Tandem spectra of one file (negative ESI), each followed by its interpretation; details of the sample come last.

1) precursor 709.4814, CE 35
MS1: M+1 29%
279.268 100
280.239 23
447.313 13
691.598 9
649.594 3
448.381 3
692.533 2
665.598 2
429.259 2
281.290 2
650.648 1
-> Ion C40H70O8P-, likely [M-H]- of C40H71O8P; structure open. Likely class: Glycerophospholipids. A better scan would help confirm this. It comes off at 6062 s.
Candidates for C40H71O8P [M-H]-, with the chance of each: CCCCC=CCC=CCCCCCCCC(=O)OCC(COP(=O)(O)OCC)OC(=O)CCCCCCCC=CCC=CCCCCC (0.18) | CCCCCC=CCC=CCCCCCCCC(=O)OCC(COP(=O)(O)OC)OC(=O)CCCCCCCC=CCC=CCCCCC (0.17) | CCCC=CCC=CCCCCCCCC(=O)OCC(COP(=O)(O)OCCC)OC(=O)CCCCCCCC=CCC=CCCCCC (0.04) | not listed (0.61)
Peaks: 279.268: C19H35O- | 447.313: C27H43O5-

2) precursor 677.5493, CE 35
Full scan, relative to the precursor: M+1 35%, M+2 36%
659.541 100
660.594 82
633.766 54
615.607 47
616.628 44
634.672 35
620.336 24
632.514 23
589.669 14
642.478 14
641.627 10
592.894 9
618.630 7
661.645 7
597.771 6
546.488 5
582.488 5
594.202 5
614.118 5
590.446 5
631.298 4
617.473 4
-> Likely inorganic or metal-containing ion. It comes off at 6065 s.

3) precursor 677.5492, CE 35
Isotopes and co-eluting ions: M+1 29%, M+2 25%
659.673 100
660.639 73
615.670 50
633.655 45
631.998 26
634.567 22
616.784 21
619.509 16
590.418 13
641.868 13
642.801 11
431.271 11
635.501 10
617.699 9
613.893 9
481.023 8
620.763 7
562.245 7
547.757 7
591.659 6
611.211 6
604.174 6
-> Likely inorganic or metal-containing ion. It comes off at 6068 s.

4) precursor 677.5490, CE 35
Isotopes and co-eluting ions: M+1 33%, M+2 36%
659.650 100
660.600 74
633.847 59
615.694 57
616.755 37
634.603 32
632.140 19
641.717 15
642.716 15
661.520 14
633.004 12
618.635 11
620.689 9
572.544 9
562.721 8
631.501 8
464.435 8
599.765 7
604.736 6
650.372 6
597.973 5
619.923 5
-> Likely inorganic or metal-containing ion. It comes off at 6071 s.

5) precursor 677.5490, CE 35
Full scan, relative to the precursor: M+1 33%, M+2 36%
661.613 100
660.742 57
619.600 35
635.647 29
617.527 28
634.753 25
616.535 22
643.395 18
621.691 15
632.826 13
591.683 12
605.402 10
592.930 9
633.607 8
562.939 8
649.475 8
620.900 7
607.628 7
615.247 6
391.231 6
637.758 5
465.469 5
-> Likely inorganic or metal-containing ion. It comes off at 6071 s.

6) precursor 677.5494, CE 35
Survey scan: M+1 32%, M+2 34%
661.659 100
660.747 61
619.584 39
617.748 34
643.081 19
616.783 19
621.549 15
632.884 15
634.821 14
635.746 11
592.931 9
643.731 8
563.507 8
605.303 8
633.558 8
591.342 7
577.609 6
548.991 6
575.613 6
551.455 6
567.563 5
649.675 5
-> Likely inorganic or metal-containing ion. It comes off at 6073 s.

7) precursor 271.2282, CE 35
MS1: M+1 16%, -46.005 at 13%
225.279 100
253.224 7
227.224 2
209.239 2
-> Tentative composition C16H31O3-. Much of the strong signal is not assigned to this ion. It comes off at 6073 s.

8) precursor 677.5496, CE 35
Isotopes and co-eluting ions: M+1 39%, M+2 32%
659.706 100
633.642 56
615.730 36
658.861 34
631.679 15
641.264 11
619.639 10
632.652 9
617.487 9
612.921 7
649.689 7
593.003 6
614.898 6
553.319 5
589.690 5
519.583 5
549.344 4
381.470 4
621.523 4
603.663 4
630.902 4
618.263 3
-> Likely inorganic or metal-containing ion. It comes off at 6079 s.

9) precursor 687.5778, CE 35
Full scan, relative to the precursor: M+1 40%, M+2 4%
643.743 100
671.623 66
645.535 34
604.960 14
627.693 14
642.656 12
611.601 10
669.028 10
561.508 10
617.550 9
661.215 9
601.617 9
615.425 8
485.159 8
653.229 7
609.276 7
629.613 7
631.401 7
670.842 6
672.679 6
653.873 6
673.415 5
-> Tentative composition C40H79O8-. Much of the strong signal is not assigned to this ion. It comes off at 6084 s.

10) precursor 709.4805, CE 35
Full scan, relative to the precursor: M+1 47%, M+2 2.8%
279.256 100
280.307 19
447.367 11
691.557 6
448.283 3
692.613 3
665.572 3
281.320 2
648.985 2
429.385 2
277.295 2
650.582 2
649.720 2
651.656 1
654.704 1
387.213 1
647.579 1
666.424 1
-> The ion is C40H70O8P-. A better scan would help confirm this. Much of the strong signal is not assigned to this ion. It comes off at 6085 s.

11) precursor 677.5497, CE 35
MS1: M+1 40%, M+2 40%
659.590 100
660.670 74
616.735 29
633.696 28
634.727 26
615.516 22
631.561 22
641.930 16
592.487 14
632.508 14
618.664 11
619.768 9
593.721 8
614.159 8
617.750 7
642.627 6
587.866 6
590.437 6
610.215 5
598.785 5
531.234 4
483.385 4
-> Likely inorganic or metal-containing ion. It comes off at 6093 s.

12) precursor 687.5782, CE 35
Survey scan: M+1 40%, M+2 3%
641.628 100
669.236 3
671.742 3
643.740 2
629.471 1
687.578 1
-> Likely inorganic or metal-containing ion. A better scan would help confirm this. It comes off at 6094 s.

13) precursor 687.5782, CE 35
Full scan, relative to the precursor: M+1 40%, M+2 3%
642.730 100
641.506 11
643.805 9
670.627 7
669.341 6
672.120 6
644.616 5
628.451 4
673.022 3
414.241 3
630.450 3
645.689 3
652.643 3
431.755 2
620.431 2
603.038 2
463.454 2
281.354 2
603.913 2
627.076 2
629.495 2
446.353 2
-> Tentative composition C40H79O8-. Much of the strong signal is not assigned to this ion. It comes off at 6095 s.

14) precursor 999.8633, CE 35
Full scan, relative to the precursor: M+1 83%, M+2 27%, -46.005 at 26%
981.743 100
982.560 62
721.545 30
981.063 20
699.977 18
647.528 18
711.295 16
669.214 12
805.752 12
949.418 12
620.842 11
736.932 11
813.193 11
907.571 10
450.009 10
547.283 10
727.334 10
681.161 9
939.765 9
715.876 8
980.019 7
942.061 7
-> Tentative composition C63H115O8-. A better scan would help confirm this. Much of the strong signal is not assigned to this ion. It comes off at 6095 s.

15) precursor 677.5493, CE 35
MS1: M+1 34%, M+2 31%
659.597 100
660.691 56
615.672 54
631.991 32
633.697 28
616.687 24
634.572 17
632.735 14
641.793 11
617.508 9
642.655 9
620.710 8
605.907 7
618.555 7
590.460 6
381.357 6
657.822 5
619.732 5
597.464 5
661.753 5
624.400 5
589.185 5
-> Likely inorganic or metal-containing ion. It comes off at 6095 s.

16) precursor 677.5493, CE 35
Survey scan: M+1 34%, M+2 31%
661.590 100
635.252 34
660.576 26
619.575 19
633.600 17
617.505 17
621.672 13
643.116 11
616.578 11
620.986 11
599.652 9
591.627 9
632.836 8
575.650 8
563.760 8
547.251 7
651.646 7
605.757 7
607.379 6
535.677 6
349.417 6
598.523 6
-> Likely inorganic or metal-containing ion. It comes off at 6096 s.

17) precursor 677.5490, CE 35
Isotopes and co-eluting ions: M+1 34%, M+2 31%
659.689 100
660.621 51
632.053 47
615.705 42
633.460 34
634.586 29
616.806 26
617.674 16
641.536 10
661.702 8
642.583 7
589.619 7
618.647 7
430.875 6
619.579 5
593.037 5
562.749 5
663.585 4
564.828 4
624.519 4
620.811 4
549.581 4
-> Likely inorganic or metal-containing ion. It comes off at 6098 s.

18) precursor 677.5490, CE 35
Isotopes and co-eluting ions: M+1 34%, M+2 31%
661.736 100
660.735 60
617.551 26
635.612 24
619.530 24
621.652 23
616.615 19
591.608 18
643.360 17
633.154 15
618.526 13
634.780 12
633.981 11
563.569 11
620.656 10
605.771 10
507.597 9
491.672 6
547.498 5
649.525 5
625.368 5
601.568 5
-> Likely inorganic or metal-containing ion. It comes off at 6098 s.

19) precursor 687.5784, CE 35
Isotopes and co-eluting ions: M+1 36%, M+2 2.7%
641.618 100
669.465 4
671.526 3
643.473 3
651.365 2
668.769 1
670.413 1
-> Likely inorganic or metal-containing ion. A better scan would help confirm this. It comes off at 6099 s.

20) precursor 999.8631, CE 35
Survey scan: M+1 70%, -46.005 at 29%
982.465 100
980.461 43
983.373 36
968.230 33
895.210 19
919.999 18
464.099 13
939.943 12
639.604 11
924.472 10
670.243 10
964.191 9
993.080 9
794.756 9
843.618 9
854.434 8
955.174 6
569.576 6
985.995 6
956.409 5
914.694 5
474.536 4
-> Tentative composition C63H115O8-. A better scan would help confirm this. Much of the strong signal is not assigned to this ion. It comes off at 6100 s.

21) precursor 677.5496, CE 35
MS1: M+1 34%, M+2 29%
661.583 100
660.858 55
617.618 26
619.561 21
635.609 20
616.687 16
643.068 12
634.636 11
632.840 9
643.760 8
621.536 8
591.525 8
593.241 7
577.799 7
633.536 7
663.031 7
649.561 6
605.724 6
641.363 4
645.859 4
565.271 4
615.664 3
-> Likely inorganic or metal-containing ion. It comes off at 6100 s.

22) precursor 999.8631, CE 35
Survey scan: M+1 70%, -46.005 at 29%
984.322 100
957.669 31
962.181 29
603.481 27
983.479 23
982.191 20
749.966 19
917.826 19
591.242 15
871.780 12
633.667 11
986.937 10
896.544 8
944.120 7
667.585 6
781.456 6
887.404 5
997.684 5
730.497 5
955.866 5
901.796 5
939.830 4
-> Tentative composition C63H115O8-. A better scan would help confirm this. Much of the strong signal is not assigned to this ion. It comes off at 6101 s.

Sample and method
Mass spectrometer: LTQ-FT (Thermo Fisher Scientific)
Sample metadata: blank or medium control
Study: LC-MS analysis of parsley
Repository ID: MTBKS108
